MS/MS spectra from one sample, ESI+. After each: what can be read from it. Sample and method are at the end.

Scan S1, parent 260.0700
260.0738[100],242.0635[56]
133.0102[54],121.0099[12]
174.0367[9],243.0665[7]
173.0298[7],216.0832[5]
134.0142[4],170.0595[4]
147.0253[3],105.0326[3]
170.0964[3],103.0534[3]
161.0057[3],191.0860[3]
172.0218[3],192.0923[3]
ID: Likely formula C14H13NO2S ([M+H]+, ion C14H14NO2S+). This scan alone may not settle the call. (p = 0.86). Elutes at 166 s.
Candidates for C14H13NO2S [M+H]+, with the chance of each: O=C(O)c1nc(CC2CC2)sc1-c1ccccc1 0.46; O=C(O)c1sc(CC2CC2)nc1-c1ccccc1 0.06; CC1CC1c1nc(-c2ccccc2)c(C(=O)O)s1 0.06; other 0.42
Peak assignments: m/z 103.0534 C8H7+; m/z 105.0326 C7H5O+; m/z 121.0099 C7H5S+; m/z 133.0102 C8H5S+; m/z 147.0253 C9H7S+; m/z 161.0057 C9H5OS+; m/z 170.0595 C11H8NO+; m/z 170.0964 C12H12N+; m/z 172.0218 C10H6NS+; m/z 174.0367 C10H8NS+; m/z 216.0832 C13H14NS+; m/z 242.0635 C14H12NOS+; m/z 260.0738 C14H14NO2S+ (precursor)

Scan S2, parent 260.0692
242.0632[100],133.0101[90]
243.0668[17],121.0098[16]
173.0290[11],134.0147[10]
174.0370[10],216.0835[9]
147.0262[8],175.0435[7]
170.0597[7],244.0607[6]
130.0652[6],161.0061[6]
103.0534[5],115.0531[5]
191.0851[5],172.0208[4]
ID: Likely formula C14H13NO2S ([M+H]+, ion C14H14NO2S+). This scan alone may not settle the call. (p = 0.87). Elutes at 166 s.
Candidates for C14H13NO2S [M+H]+, with the chance of each: O=C(O)c1nc(CC2CC2)sc1-c1ccccc1 0.46; O=C(O)c1sc(CC2CC2)nc1-c1ccccc1 0.06; CC1CC1c1nc(-c2ccccc2)c(C(=O)O)s1 0.06; other 0.42
Peak assignments: m/z 103.0534 C8H7+; m/z 115.0531 C9H7+; m/z 121.0098 C7H5S+; m/z 130.0652 C9H8N+; m/z 133.0101 C8H5S+; m/z 147.0262 C9H7S+; m/z 161.0061 C9H5OS+; m/z 170.0597 C11H8NO+; m/z 172.0208 C10H6NS+; m/z 174.0370 C10H8NS+; m/z 216.0835 C13H14NS+; m/z 242.0632 C14H12NOS+

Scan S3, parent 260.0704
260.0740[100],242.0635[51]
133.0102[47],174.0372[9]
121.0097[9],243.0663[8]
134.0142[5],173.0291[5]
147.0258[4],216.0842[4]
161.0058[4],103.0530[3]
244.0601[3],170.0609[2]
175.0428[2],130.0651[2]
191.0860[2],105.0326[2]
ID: [M+H]+ of C14H13NO2S; best candidate, uncertain: O=C(O)c1nc(CC2CC2)sc1-c1ccccc1. This scan alone may not settle the call. (p = 0.53). Elutes at 168 s.
Candidates for C14H13NO2S [M+H]+, with the chance of each: O=C(O)c1nc(CC2CC2)sc1-c1ccccc1 0.53; O=C(O)c1sc(CC2CC2)nc1-c1ccccc1 0.07; CC1CC1c1nc(-c2ccccc2)c(C(=O)O)s1 0.06; other 0.34
Peak assignments: m/z 103.0530 C8H7+; m/z 105.0326 C7H5O+; m/z 121.0097 C7H5S+; m/z 130.0651 C9H8N+; m/z 133.0102 C8H5S+; m/z 147.0258 C9H7S+; m/z 161.0058 C9H5OS+; m/z 174.0372 C10H8NS+; m/z 216.0842 C13H14NS+; m/z 242.0635 C14H12NOS+; m/z 260.0740 C14H14NO2S+ (precursor)

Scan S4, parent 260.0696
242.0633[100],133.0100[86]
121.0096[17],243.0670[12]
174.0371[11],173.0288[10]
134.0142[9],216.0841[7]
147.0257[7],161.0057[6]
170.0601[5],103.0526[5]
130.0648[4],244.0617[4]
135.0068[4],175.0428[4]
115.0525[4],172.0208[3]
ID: [M+H]+ of C14H13NO2S; best candidate, uncertain: O=C(O)c1nc(CC2CC2)sc1-c1ccccc1. Likely class: Azoles. (p = 0.58). Elutes at 169 s.
Candidates for C14H13NO2S [M+H]+, with the chance of each: O=C(O)c1nc(CC2CC2)sc1-c1ccccc1 0.58; O=C(O)c1sc(CC2CC2)nc1-c1ccccc1 0.08; CC1CC1c1nc(-c2ccccc2)c(C(=O)O)s1 0.07; other 0.27
Peak assignments: m/z 103.0526 C8H7+; m/z 121.0096 C7H5S+; m/z 133.0100 C8H5S+; m/z 147.0257 C9H7S+; m/z 161.0057 C9H5OS+; m/z 170.0601 C11H8NO+; m/z 174.0371 C10H8NS+; m/z 216.0841 C13H14NS+; m/z 242.0633 C14H12NOS+

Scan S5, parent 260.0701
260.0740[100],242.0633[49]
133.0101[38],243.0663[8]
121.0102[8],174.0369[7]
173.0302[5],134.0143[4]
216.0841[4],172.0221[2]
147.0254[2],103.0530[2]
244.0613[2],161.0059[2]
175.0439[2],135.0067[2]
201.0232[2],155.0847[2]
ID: [M+H]+ of C14H13NO2S; best candidate, uncertain: O=C(O)c1nc(CC2CC2)sc1-c1ccccc1. This scan alone may not settle the call. (p = 0.52). Elutes at 171 s.
Candidates for C14H13NO2S [M+H]+, with the chance of each: O=C(O)c1nc(CC2CC2)sc1-c1ccccc1 0.52; O=C(O)c1sc(CC2CC2)nc1-c1ccccc1 0.07; CC1CC1c1nc(-c2ccccc2)c(C(=O)O)s1 0.06; other 0.35
Peak assignments: m/z 103.0530 C8H7+; m/z 121.0102 C7H5S+; m/z 133.0101 C8H5S+; m/z 147.0254 C9H7S+; m/z 161.0059 C9H5OS+; m/z 172.0221 C10H6NS+; m/z 174.0369 C10H8NS+; m/z 216.0841 C13H14NS+; m/z 242.0633 C14H12NOS+; m/z 260.0740 C14H14NO2S+ (precursor)

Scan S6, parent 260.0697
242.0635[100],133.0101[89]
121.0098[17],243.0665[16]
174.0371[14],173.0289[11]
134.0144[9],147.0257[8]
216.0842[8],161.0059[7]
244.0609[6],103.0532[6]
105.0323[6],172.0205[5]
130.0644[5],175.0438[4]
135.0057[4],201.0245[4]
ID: Likely formula C14H13NO2S ([M+H]+, ion C14H14NO2S+). This scan alone may not settle the call. (p = 0.87). Elutes at 172 s.
Candidates for C14H13NO2S [M+H]+, with the chance of each: O=C(O)c1nc(CC2CC2)sc1-c1ccccc1 0.46; O=C(O)c1sc(CC2CC2)nc1-c1ccccc1 0.06; CC1CC1c1nc(-c2ccccc2)c(C(=O)O)s1 0.06; other 0.42
Peak assignments: m/z 103.0532 C8H7+; m/z 105.0323 C7H5O+; m/z 121.0098 C7H5S+; m/z 130.0644 C9H8N+; m/z 133.0101 C8H5S+; m/z 147.0257 C9H7S+; m/z 161.0059 C9H5OS+; m/z 172.0205 C10H6NS+; m/z 174.0371 C10H8NS+; m/z 216.0842 C13H14NS+; m/z 242.0635 C14H12NOS+

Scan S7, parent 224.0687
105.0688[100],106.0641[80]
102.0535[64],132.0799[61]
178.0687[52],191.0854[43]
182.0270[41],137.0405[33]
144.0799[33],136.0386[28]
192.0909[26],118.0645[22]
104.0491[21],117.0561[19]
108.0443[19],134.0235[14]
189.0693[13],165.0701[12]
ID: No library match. Candidate ion formulas, none certain: C14H10NO2+ (score 0.58, explains 66%); C11H11FNO3+ (score 0.08, explains 71%). Assuming C14H10NO2+: fragment formulas: 165.0701 C13H9+, 136.0386 C7H6NO2+, 134.0235 C7H4NO2+, 108.0443 C6H6NO+, 104.0491 C7H6N+. Elutes at 184 s.

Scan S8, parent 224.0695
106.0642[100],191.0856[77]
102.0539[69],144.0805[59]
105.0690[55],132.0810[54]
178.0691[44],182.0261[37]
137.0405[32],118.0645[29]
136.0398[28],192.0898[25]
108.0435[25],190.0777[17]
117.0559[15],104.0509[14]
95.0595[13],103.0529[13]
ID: Tentative composition C12H11NNaO2+. Another ion of the same compound would help confirm this. (p = 0.56). Elutes at 185 s.
Peak assignments: m/z 102.0539 C4H8NO2+; m/z 105.0690 C8H9+; m/z 106.0642 C7H8N+; m/z 108.0435 C6H6NO+; m/z 118.0645 C8H8N+; m/z 132.0810 C9H10N+; m/z 136.0398 C7H6NO2+; m/z 144.0805 C10H10N+

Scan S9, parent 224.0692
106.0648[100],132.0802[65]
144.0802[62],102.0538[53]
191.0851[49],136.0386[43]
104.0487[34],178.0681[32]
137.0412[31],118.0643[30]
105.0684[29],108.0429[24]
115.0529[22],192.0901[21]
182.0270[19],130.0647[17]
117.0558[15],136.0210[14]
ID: Tentative composition C12H11NNaO2+. Another ion of the same compound would help confirm this. (p = 0.64). Elutes at 187 s.
Peak assignments: m/z 102.0538 C4H8NO2+; m/z 104.0487 C7H6N+; m/z 106.0648 C7H8N+; m/z 118.0643 C8H8N+; m/z 130.0647 C9H8N+; m/z 132.0802 C9H10N+; m/z 136.0386 C7H6NO2+; m/z 144.0802 C10H10N+

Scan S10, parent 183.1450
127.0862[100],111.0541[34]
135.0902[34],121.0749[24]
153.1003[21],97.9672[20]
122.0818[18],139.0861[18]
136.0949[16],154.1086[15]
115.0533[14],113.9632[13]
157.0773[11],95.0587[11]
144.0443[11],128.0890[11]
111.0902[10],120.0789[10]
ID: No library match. No formula scored well. Elutes at 189 s.

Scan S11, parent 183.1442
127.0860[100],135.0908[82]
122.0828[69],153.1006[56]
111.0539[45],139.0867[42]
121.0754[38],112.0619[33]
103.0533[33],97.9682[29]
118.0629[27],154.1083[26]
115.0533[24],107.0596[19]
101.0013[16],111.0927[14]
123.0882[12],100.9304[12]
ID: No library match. No formula scored well. Elutes at 190 s.

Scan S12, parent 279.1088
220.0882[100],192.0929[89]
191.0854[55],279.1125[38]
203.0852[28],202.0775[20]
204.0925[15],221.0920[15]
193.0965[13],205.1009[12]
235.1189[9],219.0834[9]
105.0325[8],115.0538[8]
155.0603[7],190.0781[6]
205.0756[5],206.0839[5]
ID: Likely formula C17H14N2O2 ([M+H]+, ion C17H15N2O2+). (p = 0.73). Elutes at 190 s.
Peak assignments: m/z 105.0325 C7H5O+; m/z 115.0538 C9H7+; m/z 155.0603 C10H7N2+; m/z 191.0854 C15H11+; m/z 203.0852 C16H11+; m/z 205.0756 C14H9N2+; m/z 205.1009 C16H13+; m/z 235.1189 C16H15N2+; m/z 279.1125 C17H15N2O2+ (precursor)

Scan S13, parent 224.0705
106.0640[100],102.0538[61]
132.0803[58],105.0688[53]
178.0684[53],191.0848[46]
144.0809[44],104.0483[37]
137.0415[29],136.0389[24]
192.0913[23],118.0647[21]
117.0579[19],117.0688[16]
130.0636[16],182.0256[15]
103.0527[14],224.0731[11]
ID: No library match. Candidate ion formulas, none certain: C14H10NO2+ (score 0.55, explains 68%); C11H14NO2S+ (score 0.44, explains 83%). Assuming C14H10NO2+: main product ions: 136.0389 C7H6NO2+, 104.0483 C7H6N+, 103.0527 C8H7+. Mass differences fit C3H6 to 182.0256. Elutes at 196 s.

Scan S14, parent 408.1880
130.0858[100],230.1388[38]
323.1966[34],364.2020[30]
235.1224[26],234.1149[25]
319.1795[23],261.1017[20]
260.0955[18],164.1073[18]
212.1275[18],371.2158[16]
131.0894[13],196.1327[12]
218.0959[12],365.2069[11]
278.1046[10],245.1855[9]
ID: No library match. Candidate ion formulas, none certain: C23H26N3O4+ (score 0.33, explains 85%). Mass differences fit CO2 to 364.2020. Elutes at 197 s.

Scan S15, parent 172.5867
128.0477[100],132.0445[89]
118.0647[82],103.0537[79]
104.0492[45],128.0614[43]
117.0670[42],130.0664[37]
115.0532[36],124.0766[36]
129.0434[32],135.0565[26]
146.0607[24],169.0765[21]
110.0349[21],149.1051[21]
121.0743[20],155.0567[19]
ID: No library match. No formula scored well. Elutes at 200 s.

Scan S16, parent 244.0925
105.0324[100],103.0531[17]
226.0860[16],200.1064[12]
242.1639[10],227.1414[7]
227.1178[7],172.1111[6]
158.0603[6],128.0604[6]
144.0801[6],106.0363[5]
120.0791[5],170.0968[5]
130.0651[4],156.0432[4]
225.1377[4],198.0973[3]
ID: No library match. Candidate ion formulas, none certain: C14H14NO3+ (score 0.37, explains 72%). Elutes at 200 s.

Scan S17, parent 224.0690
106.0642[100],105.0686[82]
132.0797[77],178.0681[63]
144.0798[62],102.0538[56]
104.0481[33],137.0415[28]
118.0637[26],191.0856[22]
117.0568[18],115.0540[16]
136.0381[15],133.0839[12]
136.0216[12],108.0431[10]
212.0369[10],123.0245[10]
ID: Tentative composition C12H11NNaO2+. Another ion of the same compound would help confirm this. (p = 0.78). Elutes at 201 s.
Peak assignments: m/z 102.0538 C4H8NO2+; m/z 106.0642 C7H8N+; m/z 115.0540 C9H7+; m/z 132.0797 C9H10N+; m/z 136.0381 C7H6NO2+; m/z 144.0798 C10H10N+

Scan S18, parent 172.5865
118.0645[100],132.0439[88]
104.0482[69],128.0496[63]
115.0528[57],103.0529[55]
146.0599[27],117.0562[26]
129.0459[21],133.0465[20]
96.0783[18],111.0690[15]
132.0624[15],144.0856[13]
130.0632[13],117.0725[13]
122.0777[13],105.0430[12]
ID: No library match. No formula scored well. Elutes at 202 s.

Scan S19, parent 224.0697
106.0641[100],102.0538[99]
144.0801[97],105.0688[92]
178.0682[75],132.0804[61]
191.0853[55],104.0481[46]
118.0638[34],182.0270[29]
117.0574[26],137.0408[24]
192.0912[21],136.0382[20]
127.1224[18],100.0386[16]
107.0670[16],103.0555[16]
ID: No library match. Candidate ion formulas, none certain: C14H10NO2+ (score 0.66, explains 68%). Assuming C14H10NO2+: fragments: 136.0382 C7H6NO2+, 104.0481 C7H6N+. Elutes at 203 s.

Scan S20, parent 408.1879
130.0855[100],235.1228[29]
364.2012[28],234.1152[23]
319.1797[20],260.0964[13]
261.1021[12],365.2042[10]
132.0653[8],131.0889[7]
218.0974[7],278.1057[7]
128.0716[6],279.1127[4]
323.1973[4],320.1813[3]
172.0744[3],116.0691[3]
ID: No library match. Candidate ion formulas, none certain: C23H26N3O4+ (score 0.27, explains 86%). Mass differences fit CO2 to 364.2012. Low-mass fragments fit 128.0716 C6H10NO2+. Elutes at 206 s.

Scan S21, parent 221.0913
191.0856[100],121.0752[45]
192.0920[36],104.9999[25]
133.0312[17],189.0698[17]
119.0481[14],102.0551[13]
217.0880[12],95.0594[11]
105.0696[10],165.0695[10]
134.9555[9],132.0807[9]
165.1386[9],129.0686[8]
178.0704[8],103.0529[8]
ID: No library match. No formula scored well. Low-mass fragments fit 102.0551 C4H8NO2+. Elutes at 210 s.

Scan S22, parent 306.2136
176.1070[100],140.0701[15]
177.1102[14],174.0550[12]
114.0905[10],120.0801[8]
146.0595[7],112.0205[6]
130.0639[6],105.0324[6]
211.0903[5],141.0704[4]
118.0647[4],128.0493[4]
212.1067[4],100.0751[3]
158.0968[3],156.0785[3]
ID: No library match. Candidate ion formulas, none certain: C17H28N3O2+ (score 0.34, explains 72%). Elutes at 212 s.

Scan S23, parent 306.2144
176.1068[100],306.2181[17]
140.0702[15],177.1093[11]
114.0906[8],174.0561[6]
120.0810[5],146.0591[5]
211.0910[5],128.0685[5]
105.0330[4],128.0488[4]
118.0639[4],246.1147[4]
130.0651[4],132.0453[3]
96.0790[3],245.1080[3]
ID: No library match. Candidate ion formulas, none certain: C17H28N3O2+ (score 0.17, explains 77%). Elutes at 213 s.

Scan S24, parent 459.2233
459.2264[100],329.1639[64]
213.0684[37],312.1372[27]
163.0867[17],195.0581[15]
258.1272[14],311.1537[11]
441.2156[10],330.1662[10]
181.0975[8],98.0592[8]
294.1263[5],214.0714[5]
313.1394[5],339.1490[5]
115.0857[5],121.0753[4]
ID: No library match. Candidate ion formulas, none certain: C20H35N4O6S+ (score 0.15, explains 100%). Mass differences fit H2O to 441.2156. Low-mass fragments fit 115.0857 C5H11N2O+. Elutes at 218 s.

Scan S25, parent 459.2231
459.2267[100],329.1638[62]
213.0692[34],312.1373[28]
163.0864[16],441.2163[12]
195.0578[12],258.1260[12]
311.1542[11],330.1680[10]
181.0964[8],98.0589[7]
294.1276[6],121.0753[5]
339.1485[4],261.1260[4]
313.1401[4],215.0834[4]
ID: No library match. Candidate ion formulas, none certain: C20H35N4O6S+ (score 0.17, explains 100%). Mass differences fit H2O to 441.2163. Elutes at 218 s.

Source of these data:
Species: Photorhabdus or Xenorhabdus
Mass spectrometer: impact
Preparation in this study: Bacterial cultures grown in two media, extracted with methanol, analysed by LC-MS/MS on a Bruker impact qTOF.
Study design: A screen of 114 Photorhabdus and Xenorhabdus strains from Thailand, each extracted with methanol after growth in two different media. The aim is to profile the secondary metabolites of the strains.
Material: bacterial culture extract
Extract: methanol
Method: Bruker impact qTOF LC-MS/MS
Title: PhotoXeno Thai screen
